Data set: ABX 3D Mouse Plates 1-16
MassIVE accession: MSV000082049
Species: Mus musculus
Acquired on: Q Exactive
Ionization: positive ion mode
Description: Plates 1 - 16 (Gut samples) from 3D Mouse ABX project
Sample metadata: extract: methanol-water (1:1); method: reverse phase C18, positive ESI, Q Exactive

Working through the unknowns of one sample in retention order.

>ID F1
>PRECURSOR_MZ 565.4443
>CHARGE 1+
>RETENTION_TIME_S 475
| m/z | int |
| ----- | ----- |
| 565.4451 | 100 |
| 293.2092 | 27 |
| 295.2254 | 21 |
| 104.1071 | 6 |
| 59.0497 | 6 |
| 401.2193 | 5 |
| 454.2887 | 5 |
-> Tentative composition C32H62NaO6+. A better scan would help confirm this. Estimated probability 0.78.
Possible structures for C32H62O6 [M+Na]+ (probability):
  ditetradecyl (2R,3R)-2,3-dihydroxybutanedioate, CCCCCCCCCCCCCCOC(=O)C(O)C(O)C(=O)OCCCCCCCCCCCCCC, p=27%
  other, p=73%
Annotated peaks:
  m/z 59.0497 C3H7O+
  m/z 293.2092 C16H30NaO3+
  m/z 295.2254 C16H32NaO3+
  m/z 565.4451 C32H62NaO6+ precursor

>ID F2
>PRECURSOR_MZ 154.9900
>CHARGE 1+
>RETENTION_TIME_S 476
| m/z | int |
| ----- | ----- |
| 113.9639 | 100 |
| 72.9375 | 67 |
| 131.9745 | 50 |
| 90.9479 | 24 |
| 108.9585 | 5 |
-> Reads as inorganic or metal-containing ion. Estimated probability 0.80.

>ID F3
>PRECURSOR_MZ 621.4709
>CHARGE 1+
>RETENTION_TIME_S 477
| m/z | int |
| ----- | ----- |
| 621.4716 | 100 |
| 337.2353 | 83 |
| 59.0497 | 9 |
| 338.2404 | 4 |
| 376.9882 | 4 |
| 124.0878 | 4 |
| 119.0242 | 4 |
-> Tentative composition C35H66NaO7+.
Annotated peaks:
  m/z 59.0497 C3H7O+
  m/z 337.2353 C18H34NaO4+
  m/z 621.4716 C35H66NaO7+ precursor

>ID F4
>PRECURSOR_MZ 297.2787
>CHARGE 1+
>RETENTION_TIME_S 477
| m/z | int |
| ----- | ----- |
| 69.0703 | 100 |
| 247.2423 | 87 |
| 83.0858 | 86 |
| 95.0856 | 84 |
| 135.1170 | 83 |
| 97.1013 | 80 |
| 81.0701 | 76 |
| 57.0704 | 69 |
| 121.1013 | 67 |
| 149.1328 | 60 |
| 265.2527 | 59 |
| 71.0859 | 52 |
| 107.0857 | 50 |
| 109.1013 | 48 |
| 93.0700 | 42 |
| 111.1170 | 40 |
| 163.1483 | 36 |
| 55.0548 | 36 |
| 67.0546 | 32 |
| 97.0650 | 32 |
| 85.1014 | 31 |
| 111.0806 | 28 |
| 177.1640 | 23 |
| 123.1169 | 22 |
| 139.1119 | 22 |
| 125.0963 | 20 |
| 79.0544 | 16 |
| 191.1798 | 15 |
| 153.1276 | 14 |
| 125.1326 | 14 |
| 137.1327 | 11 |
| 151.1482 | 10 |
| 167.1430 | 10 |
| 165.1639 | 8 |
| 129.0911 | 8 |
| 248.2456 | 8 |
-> Tentatively the lipid FA 18:1 methyl ester (C19H36O2, [M+H]+). Estimated probability 0.65.
Annotated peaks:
  m/z 55.0548 C4H7+
  m/z 57.0704 C4H9+
  m/z 67.0546 C5H7+
  m/z 69.0703 C5H9+
  m/z 71.0859 C5H11+
  m/z 79.0544 C6H7+
  m/z 81.0701 C6H9+
  m/z 83.0858 C6H11+
  m/z 85.1014 C6H13+
  m/z 93.0700 C7H9+
  m/z 95.0856 C7H11+
  m/z 97.0650 C6H9O+
  m/z 97.1013 C7H13+
  m/z 107.0857 C8H11+
  m/z 109.1013 C8H13+
  m/z 111.0806 C7H11O+
  m/z 111.1170 C8H15+
  m/z 121.1013 C9H13+
  m/z 123.1169 C9H15+
  m/z 125.0963 C8H13O+
  m/z 125.1326 C9H17+
  m/z 129.0911 C7H13O2+
  m/z 135.1170 C10H15+
  m/z 137.1327 C10H17+
  m/z 139.1119 C9H15O+
  m/z 149.1328 C11H17+
  m/z 151.1482 C11H19+
  m/z 153.1276 C10H17O+
  m/z 163.1483 C12H19+
  m/z 165.1639 C12H21+
  m/z 167.1430 C11H19O+
  m/z 247.2423 C18H31+
  m/z 265.2527 C18H33O+

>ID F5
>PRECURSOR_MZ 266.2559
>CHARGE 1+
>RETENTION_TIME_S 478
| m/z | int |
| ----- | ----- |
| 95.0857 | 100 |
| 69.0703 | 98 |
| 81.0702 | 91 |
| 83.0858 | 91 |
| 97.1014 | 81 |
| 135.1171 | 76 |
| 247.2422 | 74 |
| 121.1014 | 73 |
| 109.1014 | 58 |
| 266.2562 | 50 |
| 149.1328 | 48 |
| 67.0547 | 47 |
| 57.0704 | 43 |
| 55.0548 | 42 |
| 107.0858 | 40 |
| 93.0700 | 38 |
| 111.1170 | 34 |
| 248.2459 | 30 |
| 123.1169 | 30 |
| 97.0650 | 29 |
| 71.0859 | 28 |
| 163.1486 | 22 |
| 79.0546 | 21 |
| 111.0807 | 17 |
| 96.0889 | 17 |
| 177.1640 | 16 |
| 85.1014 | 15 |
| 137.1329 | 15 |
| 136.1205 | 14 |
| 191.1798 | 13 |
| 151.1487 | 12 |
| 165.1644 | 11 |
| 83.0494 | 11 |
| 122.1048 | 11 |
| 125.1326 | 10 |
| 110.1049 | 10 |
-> Tentatively the lipid FA 18:1 (C18H34O2, [M+H-H2O]+). What was isolated is the M+1 isotope of that ion. Estimated probability 0.55.

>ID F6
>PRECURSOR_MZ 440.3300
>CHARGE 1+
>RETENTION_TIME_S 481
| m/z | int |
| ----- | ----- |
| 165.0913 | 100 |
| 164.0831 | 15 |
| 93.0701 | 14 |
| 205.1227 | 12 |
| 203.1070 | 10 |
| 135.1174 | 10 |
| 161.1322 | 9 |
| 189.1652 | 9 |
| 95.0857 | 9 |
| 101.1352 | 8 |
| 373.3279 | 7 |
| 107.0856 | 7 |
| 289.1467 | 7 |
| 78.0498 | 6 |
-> Small ions: 161.1322 C12H17+, 135.1174 C10H15+, 107.0856 C8H11+, 95.0857 C7H11+, 93.0701 C7H9+. No confident formula. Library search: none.

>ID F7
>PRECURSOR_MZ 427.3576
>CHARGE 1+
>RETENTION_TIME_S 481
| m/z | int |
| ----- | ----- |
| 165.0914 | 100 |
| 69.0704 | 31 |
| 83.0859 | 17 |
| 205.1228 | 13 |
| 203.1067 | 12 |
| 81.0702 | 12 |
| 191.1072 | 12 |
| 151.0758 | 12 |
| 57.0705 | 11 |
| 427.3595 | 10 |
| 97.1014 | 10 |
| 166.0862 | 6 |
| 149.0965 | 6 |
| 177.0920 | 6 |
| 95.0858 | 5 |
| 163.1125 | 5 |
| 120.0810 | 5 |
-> Likely formula C29H46O2 ([M+H]+, ion C29H47O2+). Class: Prenol lipids. Estimated probability 0.84.
Possible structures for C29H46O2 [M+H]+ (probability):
  CC(C)=CCCC(C)=CCCC(C)CCCC1(C)CCc2c(C)c(O)c(C)c(C)c2O1, p=49%
  other, p=51%
Annotated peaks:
  m/z 57.0705 C4H9+
  m/z 69.0704 C5H9+
  m/z 81.0702 C6H9+
  m/z 83.0859 C6H11+
  m/z 95.0858 C7H11+
  m/z 97.1014 C7H13+
  m/z 149.0965 C10H13O+
  m/z 151.0758 C9H11O2+
  m/z 163.1125 C11H15O+
  m/z 165.0914 C10H13O2+
  m/z 177.0920 C11H13O2+
  m/z 191.1072 C12H15O2+
  m/z 203.1067 C13H15O2+
  m/z 205.1228 C13H17O2+
  m/z 427.3595 C29H47O2+ precursor

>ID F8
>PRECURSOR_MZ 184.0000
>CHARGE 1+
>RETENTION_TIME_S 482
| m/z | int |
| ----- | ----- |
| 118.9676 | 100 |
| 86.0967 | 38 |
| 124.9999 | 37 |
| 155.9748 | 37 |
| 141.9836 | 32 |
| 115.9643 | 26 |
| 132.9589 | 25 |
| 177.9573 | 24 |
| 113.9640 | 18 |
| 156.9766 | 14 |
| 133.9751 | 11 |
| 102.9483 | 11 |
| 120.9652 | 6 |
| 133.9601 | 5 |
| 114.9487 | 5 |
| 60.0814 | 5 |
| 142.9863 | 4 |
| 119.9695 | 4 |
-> Reads as inorganic or metal-containing ion. Estimated probability 0.80.

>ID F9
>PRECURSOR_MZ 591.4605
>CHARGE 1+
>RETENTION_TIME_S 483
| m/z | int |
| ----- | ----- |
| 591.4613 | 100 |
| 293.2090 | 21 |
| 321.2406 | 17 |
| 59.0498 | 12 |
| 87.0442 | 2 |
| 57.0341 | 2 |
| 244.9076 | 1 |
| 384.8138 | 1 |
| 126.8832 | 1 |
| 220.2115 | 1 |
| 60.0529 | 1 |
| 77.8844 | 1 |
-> Tentative composition C34H64NaO6+. A better scan would help confirm this. Estimated probability 0.72.
Possible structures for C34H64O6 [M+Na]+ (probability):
  4,7-di(nonanoyloxy)heptyl nonanoate, CCCCCCCCC(=O)OCCCC(CCCOC(=O)CCCCCCCC)OC(=O)CCCCCCCC, p=10%
  other, p=90%
Annotated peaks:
  m/z 57.0341 C3H5O+
  m/z 59.0498 C3H7O+
  m/z 87.0442 C4H7O2+
  m/z 293.2090 C16H30NaO3+
  m/z 321.2406 C18H34NaO3+
  m/z 591.4613 C34H64NaO6+ precursor

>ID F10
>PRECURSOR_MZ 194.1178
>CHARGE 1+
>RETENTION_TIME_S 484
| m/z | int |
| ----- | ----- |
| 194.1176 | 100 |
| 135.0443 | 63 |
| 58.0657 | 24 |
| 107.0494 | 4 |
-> [M]+ of C11H16NO2; best candidate, uncertain: (4-carboxyphenyl)methyl-trimethylazanium, C[N+](C)(C)Cc1ccc(C(=O)O)cc1. Estimated probability 0.58.
Possible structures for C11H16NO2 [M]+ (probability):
  (4-carboxyphenyl)methyl-trimethylazanium, C[N+](C)(C)Cc1ccc(C(=O)O)cc1, p=58%
  (3-carboxyphenyl)methyl-trimethylazanium, C[N+](C)(C)Cc1cccc(C(=O)O)c1, p=6%
  other, p=36%
Annotated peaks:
  m/z 58.0657 C3H8N+
  m/z 107.0494 C7H7O+
  m/z 135.0443 C8H7O2+
  m/z 194.1176 C11H16NO2+ precursor

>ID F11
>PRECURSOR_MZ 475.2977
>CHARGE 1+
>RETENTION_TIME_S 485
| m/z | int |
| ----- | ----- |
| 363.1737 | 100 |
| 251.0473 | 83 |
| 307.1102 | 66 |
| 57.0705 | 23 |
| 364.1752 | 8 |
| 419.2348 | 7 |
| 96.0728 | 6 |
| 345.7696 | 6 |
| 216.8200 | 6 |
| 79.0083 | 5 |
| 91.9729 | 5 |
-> [M+H]+ of C28H43O4P; best candidate, uncertain: bis(2,4-ditert-butylphenyl) hydrogen phosphate, CC(C)(C)c1ccc(OP(=O)(O)Oc2ccc(C(C)(C)C)cc2C(C)(C)C)c(C(C)(C)C)c1. Class: Organic phosphoric acids and derivatives. Estimated probability 0.57.
Possible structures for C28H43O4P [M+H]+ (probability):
  bis(2,4-ditert-butylphenyl) hydrogen phosphate, CC(C)(C)c1ccc(OP(=O)(O)Oc2ccc(C(C)(C)C)cc2C(C)(C)C)c(C(C)(C)C)c1, p=57%
  other, p=43%
Annotated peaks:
  m/z 57.0705 C4H9+
  m/z 251.0473 C12H12O4P+
  m/z 307.1102 C16H20O4P+
  m/z 363.1737 C20H28O4P+
  m/z 419.2348 C24H36O4P+

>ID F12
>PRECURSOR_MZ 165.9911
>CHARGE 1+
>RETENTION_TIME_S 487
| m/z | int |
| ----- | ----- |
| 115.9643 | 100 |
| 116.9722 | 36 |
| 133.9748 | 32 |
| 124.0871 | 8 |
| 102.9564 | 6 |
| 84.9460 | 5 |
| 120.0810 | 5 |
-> Reads as inorganic or metal-containing ion. Estimated probability 0.80.

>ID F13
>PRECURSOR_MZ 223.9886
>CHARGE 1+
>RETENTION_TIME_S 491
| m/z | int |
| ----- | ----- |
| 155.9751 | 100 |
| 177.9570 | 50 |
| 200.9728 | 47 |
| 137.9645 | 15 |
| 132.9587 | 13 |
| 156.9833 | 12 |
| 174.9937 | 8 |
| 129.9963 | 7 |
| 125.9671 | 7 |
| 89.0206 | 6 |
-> Reads as inorganic or metal-containing ion. Estimated probability 0.80.

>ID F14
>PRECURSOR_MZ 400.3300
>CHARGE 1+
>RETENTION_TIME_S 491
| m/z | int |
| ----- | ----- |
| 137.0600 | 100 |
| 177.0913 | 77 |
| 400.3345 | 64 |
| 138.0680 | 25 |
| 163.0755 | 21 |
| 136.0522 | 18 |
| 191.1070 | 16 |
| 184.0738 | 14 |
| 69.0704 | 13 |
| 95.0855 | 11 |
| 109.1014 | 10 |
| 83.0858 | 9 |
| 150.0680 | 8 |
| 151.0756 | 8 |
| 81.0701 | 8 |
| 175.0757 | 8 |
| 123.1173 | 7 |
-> Small ions: 123.1173 C9H15+, 109.1014 C8H13+, 95.0855 C7H11+, 83.0858 C6H11+, 81.0701 C6H9+, 69.0704 C5H9+. No confident formula. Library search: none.

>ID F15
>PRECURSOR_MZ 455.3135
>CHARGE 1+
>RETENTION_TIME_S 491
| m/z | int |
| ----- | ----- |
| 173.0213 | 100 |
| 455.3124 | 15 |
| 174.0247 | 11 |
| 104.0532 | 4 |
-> Tentative composition C22H48O7P+. This ion alone may not settle the call. Estimated probability 0.69.
Annotated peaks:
  m/z 173.0213 C3H10O6P+
  m/z 455.3124 C22H48O7P+ precursor

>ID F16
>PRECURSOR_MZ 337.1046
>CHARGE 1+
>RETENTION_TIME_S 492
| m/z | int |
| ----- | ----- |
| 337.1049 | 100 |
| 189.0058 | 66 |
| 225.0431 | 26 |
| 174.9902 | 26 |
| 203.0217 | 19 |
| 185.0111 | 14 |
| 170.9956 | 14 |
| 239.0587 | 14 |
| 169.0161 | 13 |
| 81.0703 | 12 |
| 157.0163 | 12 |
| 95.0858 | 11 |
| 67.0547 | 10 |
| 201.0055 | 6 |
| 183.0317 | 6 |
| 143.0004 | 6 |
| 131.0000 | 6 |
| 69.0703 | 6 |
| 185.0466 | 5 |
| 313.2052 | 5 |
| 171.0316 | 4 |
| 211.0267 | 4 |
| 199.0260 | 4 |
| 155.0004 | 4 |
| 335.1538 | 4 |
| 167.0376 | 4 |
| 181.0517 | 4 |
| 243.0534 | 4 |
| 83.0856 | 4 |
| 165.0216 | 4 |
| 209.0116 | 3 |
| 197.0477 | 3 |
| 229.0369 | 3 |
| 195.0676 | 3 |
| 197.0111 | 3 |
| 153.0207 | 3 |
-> Tentative composition C18H18NaO5+. A better scan would help confirm this. Some main peaks are unassigned, so the spectrum may be mixed.
